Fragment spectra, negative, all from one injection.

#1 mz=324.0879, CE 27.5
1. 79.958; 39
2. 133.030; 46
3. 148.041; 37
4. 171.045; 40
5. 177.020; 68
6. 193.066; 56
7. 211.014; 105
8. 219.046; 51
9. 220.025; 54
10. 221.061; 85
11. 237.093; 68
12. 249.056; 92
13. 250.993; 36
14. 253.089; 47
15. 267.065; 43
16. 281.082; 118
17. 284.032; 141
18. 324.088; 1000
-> Ion formula C18H14NO5-; adduct and structure open. (p = 0.92).
Peak assignments: 133.030 C8H5O2-; 148.041 C8H6NO2-; 171.045 C11H7O2-; 177.020 C9H5O4-; 193.066 C14H9O-; 220.025 C10H6NO5-; 221.061 C15H9O2-; 237.093 C16H13O2- (loss of C2HNO3); 249.056 C16H9O3- (loss of C2H5NO2); 281.082 C17H13O4- (loss of HNCO); 324.088 precursor

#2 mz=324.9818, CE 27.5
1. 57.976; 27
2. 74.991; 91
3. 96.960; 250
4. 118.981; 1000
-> Likely inorganic or metal-containing ion. (p = 0.65).

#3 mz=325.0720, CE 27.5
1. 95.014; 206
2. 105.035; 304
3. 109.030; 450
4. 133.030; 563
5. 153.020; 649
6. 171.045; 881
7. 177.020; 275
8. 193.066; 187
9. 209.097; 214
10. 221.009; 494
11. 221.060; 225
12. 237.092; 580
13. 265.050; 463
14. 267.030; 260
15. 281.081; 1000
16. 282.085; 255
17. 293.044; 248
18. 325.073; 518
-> Ion formula C18H13O6-; adduct and structure open. (p = 1.00).
Peak assignments: 95.014 C5H3O2-; 105.035 C7H5O-; 109.030 C6H5O2-; 133.030 C8H5O2-; 153.020 C7H5O4-; 171.045 C11H7O2-; 177.020 C9H5O4-; 193.066 C14H9O-; 209.097 C15H13O-; 221.060 C15H9O2-; 237.092 C16H13O2- (loss of C2O4); 265.050 C16H9O4- (loss of C2H4O2); 325.073 precursor

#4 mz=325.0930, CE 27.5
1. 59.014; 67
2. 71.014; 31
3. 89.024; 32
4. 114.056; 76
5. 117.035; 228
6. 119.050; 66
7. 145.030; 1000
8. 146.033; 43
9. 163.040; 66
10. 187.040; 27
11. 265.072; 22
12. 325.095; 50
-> [M-H]- of C15H18O8; a weak lead is O=C(C=Cc1ccc(O)cc1)OC1C(O)OC(CO)C(O)C1O or something close to it. Class: Cinnamic acids and derivatives. (p = 0.52).
Chance of each structure for C15H18O8 [M-H]-: O=C(C=Cc1ccc(O)cc1)OC1C(O)OC(CO)C(O)C1O, p=22%; O=C(C=Cc1ccc(O)cc1)OC1C(CO)OC(O)C(O)C1O, p=3%; other, p=75%
Peak assignments: 59.014 C2H3O2-; 117.035 C8H5O-; 119.050 C8H7O-; 145.030 C9H5O2-; 163.040 C9H7O3-; 325.095 precursor

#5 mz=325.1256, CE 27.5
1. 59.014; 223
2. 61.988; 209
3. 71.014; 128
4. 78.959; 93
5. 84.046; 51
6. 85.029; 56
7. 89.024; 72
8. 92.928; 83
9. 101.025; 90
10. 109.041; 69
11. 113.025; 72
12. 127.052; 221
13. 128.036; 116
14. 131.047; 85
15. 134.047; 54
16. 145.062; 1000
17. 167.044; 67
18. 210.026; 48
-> Neutral losses: C6H12O6 to 145.062. Candidate ion formulas, none certain: C11H21N2O9- 0.69. Under C11H21N2O9-: peaks explained: 210.026 C5H8NO8-, 145.062 C5H9N2O3-, 131.047 C4H7N2O3-, 128.036 C5H6NO3-, 127.052 C5H7N2O2-, 113.025 C5H5O3-, 109.041 C5H5N2O-, 101.025 C4H5O3-, 89.024 C3H5O3-, 85.029 C4H5O2-, 84.046 C4H6NO-, 71.014 C3H3O2-, 59.014 C2H3O2-. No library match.

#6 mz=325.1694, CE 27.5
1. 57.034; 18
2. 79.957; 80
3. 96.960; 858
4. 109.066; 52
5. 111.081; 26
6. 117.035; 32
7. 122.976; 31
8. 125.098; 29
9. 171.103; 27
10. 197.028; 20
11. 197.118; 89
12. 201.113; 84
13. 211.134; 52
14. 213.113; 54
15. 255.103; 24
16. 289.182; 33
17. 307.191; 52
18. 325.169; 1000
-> Tentative composition C14H29O6S-. (p = 0.60).
Chance of each structure for C14H30O6S [M-H]-: 2-(2-decoxyethoxy)ethyl hydrogen sulfate, CCCCCCCCCCOCCOCCOS(=O)(=O)O, p=14%; other, p=86%
Peak assignments: 96.960 HO4S-; 109.066 C7H9O-; 197.118 C11H17O3-; 201.113 C10H17O4-; 211.134 C12H19O3-; 213.113 C11H17O4-; 325.169 precursor

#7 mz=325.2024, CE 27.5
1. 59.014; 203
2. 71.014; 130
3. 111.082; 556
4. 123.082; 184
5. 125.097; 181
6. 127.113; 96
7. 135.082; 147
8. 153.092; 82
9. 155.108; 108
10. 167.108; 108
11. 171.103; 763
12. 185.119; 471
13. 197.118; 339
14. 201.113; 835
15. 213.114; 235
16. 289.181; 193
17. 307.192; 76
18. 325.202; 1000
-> Tentatively the lipid FA 18:3;O3 (C18H30O5, [M-H]-). (p = 0.61).
Peak assignments: 59.014 C2H3O2-; 71.014 C3H3O2-; 111.082 C7H11O-; 123.082 C8H11O-; 125.097 C8H13O-; 127.113 C8H15O-; 135.082 C9H11O-; 153.092 C9H13O2-; 155.108 C9H15O2-; 167.108 C10H15O2-; 171.103 C9H15O3-; 185.119 C10H17O3-; 197.118 C11H17O3-; 201.113 C10H17O4-; 213.114 C11H17O4-; 289.181 C18H25O3- (loss of 2 H2O); 307.192 C18H27O4- (loss of H2O); 325.202 precursor

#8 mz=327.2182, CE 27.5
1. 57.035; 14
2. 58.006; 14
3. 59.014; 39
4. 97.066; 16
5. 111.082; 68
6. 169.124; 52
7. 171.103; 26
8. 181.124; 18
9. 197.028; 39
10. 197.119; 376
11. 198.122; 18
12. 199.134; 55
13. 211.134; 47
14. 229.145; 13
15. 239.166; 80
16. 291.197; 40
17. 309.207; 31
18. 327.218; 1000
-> Likely formula C18H32O5 ([M-H]-, ion C18H31O5-). Class: Fatty Acyls. (p = 0.99).
Peak assignments: 59.014 C2H3O2-; 97.066 C6H9O-; 111.082 C7H11O-; 169.124 C10H17O2-; 171.103 C9H15O3-; 181.124 C11H17O2-; 197.119 C11H17O3-; 199.134 C11H19O3-; 211.134 C12H19O3-; 239.166 C14H23O3- (loss of C4H8O2); 291.197 C18H27O3- (loss of 2 H2O); 309.207 C18H29O4- (loss of H2O); 327.218 precursor

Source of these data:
Organism listed for the study: Scutellaria barbata
Mass spectrometer: Q Exactive
Study: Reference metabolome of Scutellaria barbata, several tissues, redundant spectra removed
